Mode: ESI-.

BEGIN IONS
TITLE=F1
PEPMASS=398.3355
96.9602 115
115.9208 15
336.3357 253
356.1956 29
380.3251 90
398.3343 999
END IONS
Precursor loses H2O to 380.3251. Composition C24H45O4-; not identified further. The selected precursor is its M+1 isotope peak.

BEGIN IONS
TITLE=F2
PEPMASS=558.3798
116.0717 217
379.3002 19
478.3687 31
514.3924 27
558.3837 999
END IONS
Main product ions: 478.3687 C32H48NO2-, 379.3002 C27H39O-, 116.0717 C5H10NO2-. Ion C33H52NO6-, likely [M-H]- of C33H53NO6; structure open. Likely class: Prenol lipids.

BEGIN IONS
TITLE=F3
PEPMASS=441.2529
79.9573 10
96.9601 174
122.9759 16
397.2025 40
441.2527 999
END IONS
Fragment formulas: 122.9759 C2H3O4S-, 96.9601 HO4S-. [M-H]- of C20H42O8S; a weak lead is CCCCCCCCCCCCOCCOCCOCCOCCOS(=O)(=O)O or something close to it. Likely class: Organic sulfuric acids and derivatives.
Chance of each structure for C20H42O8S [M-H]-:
CCCCCCCCCCCCOCCOCCOCCOCCOS(=O)(=O)O, p=58%
not listed, p=42%

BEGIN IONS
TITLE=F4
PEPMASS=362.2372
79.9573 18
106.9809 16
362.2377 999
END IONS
[M-H]- of C18H37NO4S; a weak lead is Tau-C16:0, CCCCCCCCCCCCCCCC(=O)NCCS(=O)(=O)O or something close to it. Likely class: Fatty Acyls.
Chance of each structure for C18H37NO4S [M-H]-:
Tau-C16:0, CCCCCCCCCCCCCCCC(=O)NCCS(=O)(=O)O, p=61%
not listed, p=39%

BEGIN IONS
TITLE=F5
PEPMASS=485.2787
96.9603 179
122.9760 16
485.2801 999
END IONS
[M-H]- of C22H46O9S; a weak lead is C12-alkyl-5-ethoxy-sulfate, CCCCCCCCCCCCOCCOCCOCCOCCOCCOS(=O)(=O)O or something close to it. Likely class: Organic sulfuric acids and derivatives.
Chance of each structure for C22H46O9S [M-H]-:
C12-alkyl-5-ethoxy-sulfate, CCCCCCCCCCCCOCCOCCOCCOCCOCCOS(=O)(=O)O, p=51%
not listed, p=49%

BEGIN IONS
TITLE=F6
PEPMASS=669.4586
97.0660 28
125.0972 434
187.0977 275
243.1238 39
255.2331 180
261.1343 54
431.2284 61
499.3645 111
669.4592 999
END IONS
Fragment formulas: 499.3645 C28H51O7-, 255.2331 C16H31O2-, 187.0977 C9H15O4-, 125.0972 C8H13O-. Best ion formula, uncertain: C37H65O10-.

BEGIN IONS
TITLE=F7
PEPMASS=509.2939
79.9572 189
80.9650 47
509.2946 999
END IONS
Best ion formula, uncertain: C28H45O6S-.

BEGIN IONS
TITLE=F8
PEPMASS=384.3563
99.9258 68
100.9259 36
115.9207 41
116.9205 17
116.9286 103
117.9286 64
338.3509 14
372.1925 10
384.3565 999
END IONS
Precursor loses CH2O2 to 338.3509. Composition C24H47O3-; not identified further. The selected precursor is its M+1 isotope peak.
